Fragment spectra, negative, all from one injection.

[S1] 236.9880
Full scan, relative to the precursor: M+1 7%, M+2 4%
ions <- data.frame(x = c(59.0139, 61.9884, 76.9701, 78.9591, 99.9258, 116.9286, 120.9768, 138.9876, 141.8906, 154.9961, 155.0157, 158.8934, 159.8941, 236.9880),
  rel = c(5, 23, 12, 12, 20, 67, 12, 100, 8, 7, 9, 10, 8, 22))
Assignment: Reads as inorganic or metal-containing ion. (p = 0.80). Retention time: 7.5 min. Energy setting: 77.

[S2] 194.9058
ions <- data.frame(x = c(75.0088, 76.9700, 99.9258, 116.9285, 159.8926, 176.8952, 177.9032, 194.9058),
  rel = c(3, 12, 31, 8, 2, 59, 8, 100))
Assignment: Reads as inorganic or metal-containing ion. (p = 0.80). Retention time: 7.6 min. Energy setting: 77.

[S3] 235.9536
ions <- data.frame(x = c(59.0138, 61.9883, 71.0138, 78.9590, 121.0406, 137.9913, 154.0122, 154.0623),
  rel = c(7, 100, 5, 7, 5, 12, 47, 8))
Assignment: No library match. No formula scored well. Retention time: 7.6 min. Energy setting: 77.

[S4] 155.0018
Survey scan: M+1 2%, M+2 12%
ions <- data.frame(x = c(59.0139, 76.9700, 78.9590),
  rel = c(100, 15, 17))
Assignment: Reads as inorganic or metal-containing ion. (p = 0.80). Retention time: 7.5 min. Energy setting: 77.

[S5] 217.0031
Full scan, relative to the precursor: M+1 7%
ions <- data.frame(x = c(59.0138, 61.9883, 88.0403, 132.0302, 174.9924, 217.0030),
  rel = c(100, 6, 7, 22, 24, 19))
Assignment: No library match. Candidate ion formulas, none certain: C4H11O6P2- (score 0.11, explains 35%). Neutral losses: C2H2O to 174.9924. By mass alone: 59.0138 C2H3O2-. Retention time: 7.6 min. Energy setting: 77.

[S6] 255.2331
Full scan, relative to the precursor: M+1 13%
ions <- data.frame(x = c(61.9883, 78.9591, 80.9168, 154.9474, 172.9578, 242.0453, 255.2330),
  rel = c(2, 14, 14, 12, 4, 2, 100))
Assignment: The ion is C16H31O2-. Retention time: 7.5 min. Energy setting: 77.

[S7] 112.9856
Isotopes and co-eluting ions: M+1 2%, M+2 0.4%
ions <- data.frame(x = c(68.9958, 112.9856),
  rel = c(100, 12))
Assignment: Likely Trifluoroacetic acid, O=C(O)C(F)(F)F (C2HF3O2, [M-H]-). Class: Carboxylic acids and derivatives. (p = 0.82). Retention time: 7.6 min. Energy setting: 77.
Annotated peaks: 112.9856 C2F3O2- (precursor) | 68.9958 CF3- (loss of CO2)
Ranked candidates for C2HF3O2 [M-H]-: Trifluoroacetic acid, O=C(O)C(F)(F)F 0.82 | other 0.18

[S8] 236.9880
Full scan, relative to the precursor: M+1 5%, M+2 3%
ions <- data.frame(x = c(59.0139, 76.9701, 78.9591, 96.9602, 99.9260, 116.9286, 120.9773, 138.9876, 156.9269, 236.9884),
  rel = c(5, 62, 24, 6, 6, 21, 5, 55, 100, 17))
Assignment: Reads as inorganic or metal-containing ion. (p = 0.80). Retention time: 7.6 min. Energy setting: 77.

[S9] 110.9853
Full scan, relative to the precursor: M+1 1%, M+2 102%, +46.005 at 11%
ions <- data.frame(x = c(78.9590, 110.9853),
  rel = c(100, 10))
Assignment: Likely Methyl dihydrogen phosphate, COP(=O)(O)O (CH5O4P, [M-H]-). Class: Organic phosphoric acids and derivatives. (p = 0.80). Retention time: 7.6 min. Energy setting: 77.
Annotated peaks: 110.9853 CH4O4P- (precursor) | 78.9590 O3P- metaphosphate
Ranked candidates for CH5O4P [M-H]-: Methyl dihydrogen phosphate, COP(=O)(O)O 0.80 | other 0.20

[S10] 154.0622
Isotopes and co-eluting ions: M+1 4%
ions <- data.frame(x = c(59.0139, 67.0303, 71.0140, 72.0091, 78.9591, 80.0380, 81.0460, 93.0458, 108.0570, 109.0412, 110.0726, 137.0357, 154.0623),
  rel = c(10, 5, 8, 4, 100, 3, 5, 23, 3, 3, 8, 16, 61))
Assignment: The ion is C6H8N3O2-. Retention time: 7.6 min. Energy setting: 77.

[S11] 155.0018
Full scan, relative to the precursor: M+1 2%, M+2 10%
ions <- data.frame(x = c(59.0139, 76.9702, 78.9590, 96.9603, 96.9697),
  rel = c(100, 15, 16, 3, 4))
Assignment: Reads as inorganic or metal-containing ion. (p = 0.80). Retention time: 7.6 min. Energy setting: 77.

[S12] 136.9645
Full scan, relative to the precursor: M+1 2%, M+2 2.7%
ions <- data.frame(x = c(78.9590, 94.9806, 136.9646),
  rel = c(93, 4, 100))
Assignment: Ion formula probably C2H2O5P-. (p = 0.72). Retention time: 7.5 min. Energy setting: 77.
Annotated peaks: 136.9646 C2H2O5P- (precursor) | 78.9590 O3P- (loss of C2H2O2)
Ranked candidates for C2H3O5P [M-H]-: O=C1COP(=O)(O)O1 (in silico) 0.11 | other 0.89

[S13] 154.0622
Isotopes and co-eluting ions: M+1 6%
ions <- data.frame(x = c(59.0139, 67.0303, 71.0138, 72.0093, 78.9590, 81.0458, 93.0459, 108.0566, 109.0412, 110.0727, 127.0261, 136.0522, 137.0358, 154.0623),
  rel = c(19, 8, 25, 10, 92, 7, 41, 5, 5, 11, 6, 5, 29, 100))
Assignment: The ion is C6H8N3O2-. Class: Carboxylic acids and derivatives. (p = 1.00). Retention time: 7.5 min. Energy setting: 77.
Annotated peaks: 154.0623 C6H8N3O2- (precursor) | 137.0358 C6H5N2O2- (loss of NH3) | 136.0522 C6H6N3O- (loss of H2O) | 110.0727 C5H8N3- (loss of CO2) | 109.0412 C5H5N2O- (loss of CH3NO) | 108.0566 C5H6N3- (loss of CH2O2) | 93.0459 C5H5N2- (loss of CH3NO2) | 81.0458 C4H5N2- (loss of C2H3NO2) | 72.0093 C2H2NO2- (loss of C4H6N2) | 71.0138 C3H3O2- (loss of C3H5N3) | 67.0303 C3H3N2- (loss of C3H5NO2) | 59.0139 C2H3O2- (loss of C4H5N3)

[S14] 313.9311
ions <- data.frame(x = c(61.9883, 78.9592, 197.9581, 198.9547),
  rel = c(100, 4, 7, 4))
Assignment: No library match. Candidate ion formulas, none certain: C5H5N3O7PS2- (score 0.15, explains 68%). Retention time: 7.6 min. Energy setting: 77.

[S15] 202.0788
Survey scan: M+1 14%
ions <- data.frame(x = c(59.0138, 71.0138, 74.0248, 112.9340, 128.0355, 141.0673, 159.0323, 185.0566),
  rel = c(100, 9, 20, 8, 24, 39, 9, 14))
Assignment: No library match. No formula scored well. By mass alone: 141.0673 C6H9N2O2-. Retention time: 7.5 min. Energy setting: 77.

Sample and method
Organism or sample type: Mus musculus
Mass spectrometer: Thermo orbitrap exploris 240
Preparation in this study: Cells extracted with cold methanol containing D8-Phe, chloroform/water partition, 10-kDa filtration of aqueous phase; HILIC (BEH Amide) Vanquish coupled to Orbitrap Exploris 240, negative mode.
Run details: genotype: control (empty vector); treatment: 13C-labelled BCAA (Leu, Ile, Val) tracer; material: differentiated brown adipocytes; time: 2 h; Cell
Data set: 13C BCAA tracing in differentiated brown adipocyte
